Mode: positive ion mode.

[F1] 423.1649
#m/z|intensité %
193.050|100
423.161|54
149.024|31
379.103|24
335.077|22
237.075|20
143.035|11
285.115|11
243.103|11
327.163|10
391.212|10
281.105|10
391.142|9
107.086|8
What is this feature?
Not annotated. RT = 10.6 min

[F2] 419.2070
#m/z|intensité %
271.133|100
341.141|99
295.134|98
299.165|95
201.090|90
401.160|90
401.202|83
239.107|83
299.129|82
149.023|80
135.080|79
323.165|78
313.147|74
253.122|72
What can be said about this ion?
Ion formula probably C23H31O7+. RT = 11.1 min.
Peaks: 135.080 C9H11O+ | 149.023 C8H5O3+ | 201.090 C13H13O2+ | 239.107 C16H15O2+ | 253.122 C17H17O2+ | 271.133 C17H19O3+ | 299.165 C19H23O3+ | 323.165 C21H23O3+ (C2H8O4 lost)

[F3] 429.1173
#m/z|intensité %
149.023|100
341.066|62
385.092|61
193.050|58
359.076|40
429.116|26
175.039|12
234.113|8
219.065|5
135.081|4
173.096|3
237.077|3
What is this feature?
Ion C22H21O9+, likely [M+H]+ of C22H20O9; structure open. Class: Carboxylic acids and derivatives. RT = 11.9 min.
Candidates for C22H20O9 [M+H]+, with the chance of each: O=C1OCCOCCOC(=O)c2cccc(c2)C(=O)OCCOC(=O)c2cccc1c2 0.27 | O=C1OCCOCCOC(=O)c2ccc(cc2)C(=O)OCCOC(=O)c2ccc1cc2 0.27 | none of these 0.46
Peaks: 135.081 C9H11O+ | 149.023 C8H5O3+ | 175.039 C10H7O3+ | 193.050 C10H9O4+ | 219.065 C12H11O4+ | 341.066 C18H13O7+ (C4H8O2 lost) | 359.076 C18H15O8+ (C4H6O lost) | 385.092 C20H17O8+ (C2H4O lost) | 429.116 C22H21O9+ (precursor)

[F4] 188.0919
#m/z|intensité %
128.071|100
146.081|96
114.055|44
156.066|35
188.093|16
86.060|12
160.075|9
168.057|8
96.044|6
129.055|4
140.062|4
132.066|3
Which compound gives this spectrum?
Ion C8H14NO4+, likely [M+H]+ of C8H13NO4; structure open. RT = 3.5 min.
Candidates for C8H13NO4 [M+H]+, with the chance of each: methyl (2S,4R)-1-acetyl-4-hydroxypyrrolidine-2-carboxylate, COC(=O)C1CC(O)CN1C(C)=O 0.09 | methyl (Z)-2-acetamido-4-methoxybut-2-enoate, COCC=C(NC(C)=O)C(=O)OC 0.06 | none of these 0.85
Peaks: 86.060 C4H8NO+ | 96.044 C5H6NO+ (C3H8O3 lost) | 114.055 C5H8NO2+ (C3H6O2 lost) | 128.071 C6H10NO2+ (C2H4O2 lost) | 129.055 C6H9O3+ (C2H5NO lost) | 146.081 C6H12NO3+ (C2H2O lost) | 156.066 C7H10NO3+ (CH4O lost) | 188.093 C8H14NO4+ (precursor)

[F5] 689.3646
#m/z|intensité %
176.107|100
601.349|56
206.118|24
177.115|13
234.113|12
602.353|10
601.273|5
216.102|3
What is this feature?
Candidate ion formulas, none certain: C36H53N2O11+ (score 0.33, explains 94%). RT = 9.0 min

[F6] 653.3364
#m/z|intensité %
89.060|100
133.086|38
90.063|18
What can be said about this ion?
Ion C28H54NaO15+, likely [M+Na]+ of C28H54O15; structure open. Another ion of the same compound would help confirm this. RT = 7.1 min.
Peaks: 89.060 C4H9O2+ | 133.086 C6H13O3+

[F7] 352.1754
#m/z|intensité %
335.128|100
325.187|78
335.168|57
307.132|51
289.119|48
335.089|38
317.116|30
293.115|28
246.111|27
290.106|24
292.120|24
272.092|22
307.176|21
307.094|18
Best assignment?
Unassigned. RT = 1.4 min

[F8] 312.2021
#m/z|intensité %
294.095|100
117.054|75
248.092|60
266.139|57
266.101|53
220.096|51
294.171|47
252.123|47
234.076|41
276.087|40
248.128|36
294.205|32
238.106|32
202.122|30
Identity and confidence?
Ion formula probably C13H30NO7+. The call may need more than this one scan. RT = 2.7 min

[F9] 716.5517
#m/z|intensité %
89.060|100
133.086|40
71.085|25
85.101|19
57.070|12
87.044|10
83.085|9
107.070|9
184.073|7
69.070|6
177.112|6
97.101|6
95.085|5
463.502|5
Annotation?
[M+NH4]+ of C36H74O12; a weak lead is CCCCCCCCCCCCCCOCCOCCOCCOCCOCCOCCOCCOCCOCCOCCOCCO or something close to it. Class: Organooxygen compounds. RT = 20.7 min.
Candidates for C36H74O12 [M+NH4]+, with the chance of each: CCCCCCCCCCCCCCOCCOCCOCCOCCOCCOCCOCCOCCOCCOCCOCCO 0.55 | none of these 0.45
Peaks: 57.070 C4H9+ | 69.070 C5H9+ | 71.085 C5H11+ | 83.085 C6H11+ | 85.101 C6H13+ | 87.044 C4H7O2+ | 89.060 C4H9O2+ | 95.085 C7H11+ | 97.101 C7H13+ | 107.070 C4H11O3+ | 133.086 C6H13O3+ | 177.112 C8H17O4+

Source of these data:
Source given for the study: environmental samples
MS platform: Q Exactive
Preparation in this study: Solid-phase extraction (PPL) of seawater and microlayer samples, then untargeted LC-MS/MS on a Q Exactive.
Material: total organic matter
Extract: solid-phase extraction (PPL)
Setting: seaspray mesocosm
Title: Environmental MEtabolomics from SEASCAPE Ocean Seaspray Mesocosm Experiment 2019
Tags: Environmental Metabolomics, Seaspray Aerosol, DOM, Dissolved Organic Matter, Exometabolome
